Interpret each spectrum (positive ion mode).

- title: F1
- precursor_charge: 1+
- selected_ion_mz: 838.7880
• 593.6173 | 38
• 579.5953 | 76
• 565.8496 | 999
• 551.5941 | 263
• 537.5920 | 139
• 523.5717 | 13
Best ion formula, uncertain: C52H104NO6+. This scan alone may not settle the call. Some main peaks are unassigned, so the spectrum may be mixed. Elutes at 1707 s.

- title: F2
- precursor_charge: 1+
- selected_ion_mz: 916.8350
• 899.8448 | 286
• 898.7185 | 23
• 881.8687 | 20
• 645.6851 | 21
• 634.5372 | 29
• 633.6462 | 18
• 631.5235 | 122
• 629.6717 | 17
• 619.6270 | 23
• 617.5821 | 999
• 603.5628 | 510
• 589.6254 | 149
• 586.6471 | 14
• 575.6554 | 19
The ion is C58H110NO6+. This scan alone may not settle the call. Elutes at 1707 s.

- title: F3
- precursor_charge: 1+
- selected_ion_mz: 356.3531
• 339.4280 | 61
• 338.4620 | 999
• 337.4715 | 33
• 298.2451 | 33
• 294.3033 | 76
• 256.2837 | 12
The ion is C22H46NO2+. Some main peaks are unassigned, so the spectrum may be mixed. Elutes at 1708 s.

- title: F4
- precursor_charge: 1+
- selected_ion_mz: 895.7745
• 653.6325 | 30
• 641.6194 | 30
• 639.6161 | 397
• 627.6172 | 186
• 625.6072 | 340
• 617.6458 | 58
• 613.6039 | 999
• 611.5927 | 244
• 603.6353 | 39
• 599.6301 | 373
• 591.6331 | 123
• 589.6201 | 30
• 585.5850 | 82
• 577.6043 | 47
The ion is C56H104NaO6+. This scan alone may not settle the call. Elutes at 1709 s.

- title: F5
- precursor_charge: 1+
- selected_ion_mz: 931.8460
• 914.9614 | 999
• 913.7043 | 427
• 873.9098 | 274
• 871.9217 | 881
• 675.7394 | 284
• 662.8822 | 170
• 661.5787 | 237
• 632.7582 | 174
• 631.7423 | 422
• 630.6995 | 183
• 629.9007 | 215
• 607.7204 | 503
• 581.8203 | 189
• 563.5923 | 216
Best ion formula, uncertain: C58H111N2O6+. Another ion of the same compound would help confirm this. Elutes at 1710 s.

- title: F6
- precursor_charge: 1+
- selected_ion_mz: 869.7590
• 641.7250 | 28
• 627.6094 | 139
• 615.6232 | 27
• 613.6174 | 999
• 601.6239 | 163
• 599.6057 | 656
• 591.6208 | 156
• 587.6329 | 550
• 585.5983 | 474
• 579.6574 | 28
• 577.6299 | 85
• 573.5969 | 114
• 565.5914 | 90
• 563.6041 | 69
Best ion formula, uncertain: C56H101O6+. This scan alone may not settle the call. Elutes at 1711 s.

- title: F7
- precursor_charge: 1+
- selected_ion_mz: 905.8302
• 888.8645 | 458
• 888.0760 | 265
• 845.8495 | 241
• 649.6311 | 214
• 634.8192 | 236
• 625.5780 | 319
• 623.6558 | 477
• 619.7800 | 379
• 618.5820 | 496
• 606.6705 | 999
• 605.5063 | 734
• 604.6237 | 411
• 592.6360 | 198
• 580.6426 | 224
Best ion formula, uncertain: C56H109N2O6+. Another ion of the same compound would help confirm this. Elutes at 1711 s.

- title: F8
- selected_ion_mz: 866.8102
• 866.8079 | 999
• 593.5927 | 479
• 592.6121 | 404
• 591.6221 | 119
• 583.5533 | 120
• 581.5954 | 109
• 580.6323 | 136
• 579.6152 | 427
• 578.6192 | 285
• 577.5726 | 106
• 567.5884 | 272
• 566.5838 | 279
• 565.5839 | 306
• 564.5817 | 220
Best ion formula, uncertain: C54H106NO6+. The selected precursor is its M+2 isotope peak. Elutes at 1711 s.

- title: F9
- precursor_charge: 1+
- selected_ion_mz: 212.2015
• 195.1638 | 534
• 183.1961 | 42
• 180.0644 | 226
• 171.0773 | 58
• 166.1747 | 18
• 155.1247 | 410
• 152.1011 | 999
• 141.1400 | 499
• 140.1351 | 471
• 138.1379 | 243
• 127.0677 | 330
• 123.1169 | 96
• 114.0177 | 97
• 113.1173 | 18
Best ion formula, uncertain: C13H26NO+. This scan alone may not settle the call. Some main peaks are unassigned, so the spectrum may be mixed. Elutes at 1712 s.

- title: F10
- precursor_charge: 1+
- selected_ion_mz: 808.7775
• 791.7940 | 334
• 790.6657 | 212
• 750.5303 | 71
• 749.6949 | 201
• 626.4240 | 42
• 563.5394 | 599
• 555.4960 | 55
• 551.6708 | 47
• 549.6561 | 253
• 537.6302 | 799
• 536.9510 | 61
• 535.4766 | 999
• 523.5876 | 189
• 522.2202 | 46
Best ion formula, uncertain: C51H102NO5+. Elutes at 1713 s.

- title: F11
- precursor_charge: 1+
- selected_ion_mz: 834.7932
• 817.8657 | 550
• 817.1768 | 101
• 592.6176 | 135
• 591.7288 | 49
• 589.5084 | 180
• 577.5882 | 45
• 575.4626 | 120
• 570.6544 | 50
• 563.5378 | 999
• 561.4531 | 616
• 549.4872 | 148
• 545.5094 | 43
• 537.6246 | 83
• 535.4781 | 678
Best ion formula, uncertain: C53H104NO5+. Some main peaks are unassigned, so the spectrum may be mixed. Elutes at 1713 s.

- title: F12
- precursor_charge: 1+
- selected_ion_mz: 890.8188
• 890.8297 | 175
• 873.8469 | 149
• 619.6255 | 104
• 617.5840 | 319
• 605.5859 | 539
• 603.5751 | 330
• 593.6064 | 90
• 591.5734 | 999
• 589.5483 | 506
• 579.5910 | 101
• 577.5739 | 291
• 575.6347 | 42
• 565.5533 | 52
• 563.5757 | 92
Best ion formula, uncertain: C56H108NO6+. Elutes at 1715 s.

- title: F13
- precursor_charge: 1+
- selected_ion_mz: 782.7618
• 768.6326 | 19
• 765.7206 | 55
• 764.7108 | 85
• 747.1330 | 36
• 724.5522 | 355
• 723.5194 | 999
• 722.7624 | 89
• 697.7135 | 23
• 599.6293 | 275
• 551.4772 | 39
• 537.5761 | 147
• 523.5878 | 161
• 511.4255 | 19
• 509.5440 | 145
Best ion formula, uncertain: C49H100NO5+. This scan alone may not settle the call. Some main peaks are unassigned, so the spectrum may be mixed. Elutes at 1718 s.

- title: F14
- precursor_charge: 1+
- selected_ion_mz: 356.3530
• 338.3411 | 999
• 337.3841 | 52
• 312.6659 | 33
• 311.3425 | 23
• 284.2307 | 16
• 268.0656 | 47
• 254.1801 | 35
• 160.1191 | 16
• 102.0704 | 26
The ion is C22H46NO2+. Elutes at 1719 s.

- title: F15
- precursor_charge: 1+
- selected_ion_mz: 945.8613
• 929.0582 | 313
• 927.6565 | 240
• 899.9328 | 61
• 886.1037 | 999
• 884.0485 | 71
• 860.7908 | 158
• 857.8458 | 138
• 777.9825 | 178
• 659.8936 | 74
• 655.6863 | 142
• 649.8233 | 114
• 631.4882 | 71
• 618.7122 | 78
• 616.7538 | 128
Best ion formula, uncertain: C59H113N2O6+. Another ion of the same compound would help confirm this. Elutes at 1721 s.

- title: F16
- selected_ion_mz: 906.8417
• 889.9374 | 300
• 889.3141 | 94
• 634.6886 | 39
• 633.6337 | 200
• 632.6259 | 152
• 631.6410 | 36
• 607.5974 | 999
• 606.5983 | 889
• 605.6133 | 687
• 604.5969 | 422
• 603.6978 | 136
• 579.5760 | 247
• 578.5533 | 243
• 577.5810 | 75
Best ion formula, uncertain: C57H110NO6+. The selected precursor is its M+2 isotope peak. Elutes at 1721 s.

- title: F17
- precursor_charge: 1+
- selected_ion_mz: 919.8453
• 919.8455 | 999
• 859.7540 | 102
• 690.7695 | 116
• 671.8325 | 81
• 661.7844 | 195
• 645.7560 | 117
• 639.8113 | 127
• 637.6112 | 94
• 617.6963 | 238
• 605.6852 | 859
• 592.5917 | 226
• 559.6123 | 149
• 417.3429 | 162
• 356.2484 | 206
Best ion formula, uncertain: C57H111N2O6+. Another ion of the same compound would help confirm this. Elutes at 1722 s.
Fragment ions: 617.6963: C44H89+; 919.8455: C57H111N2O6+ (precursor)

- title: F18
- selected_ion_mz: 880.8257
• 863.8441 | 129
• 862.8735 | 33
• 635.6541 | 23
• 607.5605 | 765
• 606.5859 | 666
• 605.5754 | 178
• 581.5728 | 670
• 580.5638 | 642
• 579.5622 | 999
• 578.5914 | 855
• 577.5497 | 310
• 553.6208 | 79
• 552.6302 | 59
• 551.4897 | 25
Best ion formula, uncertain: C55H108NO6+. The selected precursor is its M+2 isotope peak. Elutes at 1722 s.

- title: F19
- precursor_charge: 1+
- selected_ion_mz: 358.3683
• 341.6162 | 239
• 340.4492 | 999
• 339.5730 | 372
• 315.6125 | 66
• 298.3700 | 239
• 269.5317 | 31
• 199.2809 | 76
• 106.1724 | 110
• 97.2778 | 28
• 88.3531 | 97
Best ion formula, uncertain: C22H48NO2+. This scan alone may not settle the call. Elutes at 1724 s.

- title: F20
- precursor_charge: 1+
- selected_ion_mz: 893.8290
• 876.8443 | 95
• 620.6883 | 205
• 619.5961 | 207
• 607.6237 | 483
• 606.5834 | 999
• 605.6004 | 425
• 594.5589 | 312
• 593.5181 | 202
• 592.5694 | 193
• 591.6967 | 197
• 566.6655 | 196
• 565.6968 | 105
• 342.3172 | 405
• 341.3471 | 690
Best ion formula, uncertain: C55H109N2O6+. Another ion of the same compound would help confirm this. Elutes at 1725 s.
Fragment ions: 342.3172: C24H40N+; 592.5694: C38H74NO3+; 605.6004: C39H77N2O2+; 606.5834: C39H76NO3+

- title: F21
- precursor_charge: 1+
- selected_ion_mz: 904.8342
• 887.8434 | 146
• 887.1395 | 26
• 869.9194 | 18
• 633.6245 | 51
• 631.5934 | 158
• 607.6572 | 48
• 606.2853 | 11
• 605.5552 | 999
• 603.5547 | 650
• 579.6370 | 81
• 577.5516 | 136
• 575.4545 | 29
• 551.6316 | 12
Best ion formula, uncertain: C57H110NO6+. Elutes at 1728 s.

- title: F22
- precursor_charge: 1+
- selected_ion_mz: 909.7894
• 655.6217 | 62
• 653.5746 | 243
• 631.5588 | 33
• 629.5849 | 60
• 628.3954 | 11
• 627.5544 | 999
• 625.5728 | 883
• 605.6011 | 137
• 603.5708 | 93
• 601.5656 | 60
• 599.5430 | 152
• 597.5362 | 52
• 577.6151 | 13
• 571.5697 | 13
The ion is C57H106NaO6+. This scan alone may not settle the call. Elutes at 1728 s.

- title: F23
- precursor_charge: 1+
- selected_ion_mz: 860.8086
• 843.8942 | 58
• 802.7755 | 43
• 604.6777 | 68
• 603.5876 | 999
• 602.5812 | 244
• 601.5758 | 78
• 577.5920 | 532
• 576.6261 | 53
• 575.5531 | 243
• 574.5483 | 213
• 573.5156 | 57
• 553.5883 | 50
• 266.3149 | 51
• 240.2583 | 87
Best ion formula, uncertain: C55H106NO5+. Elutes at 1730 s.

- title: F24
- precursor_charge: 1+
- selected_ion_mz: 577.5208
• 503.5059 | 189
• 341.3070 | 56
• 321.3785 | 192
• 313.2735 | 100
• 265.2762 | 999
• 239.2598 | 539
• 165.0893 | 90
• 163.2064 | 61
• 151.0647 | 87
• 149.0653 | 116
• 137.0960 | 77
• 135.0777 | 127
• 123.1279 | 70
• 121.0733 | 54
Best ion formula, uncertain: C37H69O4+. This scan alone may not settle the call. Some main peaks are unassigned, so the spectrum may be mixed. Elutes at 1732 s.

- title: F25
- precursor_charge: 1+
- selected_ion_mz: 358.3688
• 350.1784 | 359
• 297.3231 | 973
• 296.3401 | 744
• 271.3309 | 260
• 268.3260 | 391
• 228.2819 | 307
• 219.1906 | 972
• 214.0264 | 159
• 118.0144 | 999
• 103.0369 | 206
Best ion formula, uncertain: C22H48NO2+. Elutes at 1734 s.

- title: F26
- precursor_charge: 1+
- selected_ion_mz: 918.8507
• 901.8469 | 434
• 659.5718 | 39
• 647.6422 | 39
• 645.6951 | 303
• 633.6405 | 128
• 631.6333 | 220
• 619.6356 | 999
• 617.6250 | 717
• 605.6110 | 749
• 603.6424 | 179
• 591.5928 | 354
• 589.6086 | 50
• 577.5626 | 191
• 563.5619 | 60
The ion is C58H112NO6+. Elutes at 1734 s.

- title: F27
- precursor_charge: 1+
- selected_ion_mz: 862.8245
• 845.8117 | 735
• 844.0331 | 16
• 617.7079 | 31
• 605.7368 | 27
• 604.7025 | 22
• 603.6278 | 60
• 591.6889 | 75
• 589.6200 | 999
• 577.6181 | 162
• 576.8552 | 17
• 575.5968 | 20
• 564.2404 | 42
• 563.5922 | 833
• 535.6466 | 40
The ion is C55H108NO5+. This scan alone may not settle the call. Elutes at 1736 s.

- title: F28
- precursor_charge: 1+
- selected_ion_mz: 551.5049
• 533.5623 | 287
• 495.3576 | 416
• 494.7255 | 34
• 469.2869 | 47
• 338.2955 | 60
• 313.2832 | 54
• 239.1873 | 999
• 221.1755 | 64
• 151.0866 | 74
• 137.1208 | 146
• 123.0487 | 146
Best ion formula, uncertain: C35H67O4+. This scan alone may not settle the call. Elutes at 1736 s.

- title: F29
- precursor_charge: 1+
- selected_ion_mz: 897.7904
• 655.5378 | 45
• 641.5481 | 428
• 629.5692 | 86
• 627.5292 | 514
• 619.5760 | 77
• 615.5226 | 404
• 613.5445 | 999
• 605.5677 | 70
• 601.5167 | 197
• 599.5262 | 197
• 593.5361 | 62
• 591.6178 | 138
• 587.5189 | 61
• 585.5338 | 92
Best ion formula, uncertain: C56H106NaO6+. Elutes at 1737 s.

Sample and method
Organism: Homo sapiens
MS platform: LTQ Orbitrap Velos
Preparation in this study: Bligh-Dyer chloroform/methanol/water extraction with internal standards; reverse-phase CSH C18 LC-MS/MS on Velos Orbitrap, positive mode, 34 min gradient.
Sample metadata: strain: HEK293T; material: cells; treatment: viral protein ORF3a plasmid; time: 48 h
Study: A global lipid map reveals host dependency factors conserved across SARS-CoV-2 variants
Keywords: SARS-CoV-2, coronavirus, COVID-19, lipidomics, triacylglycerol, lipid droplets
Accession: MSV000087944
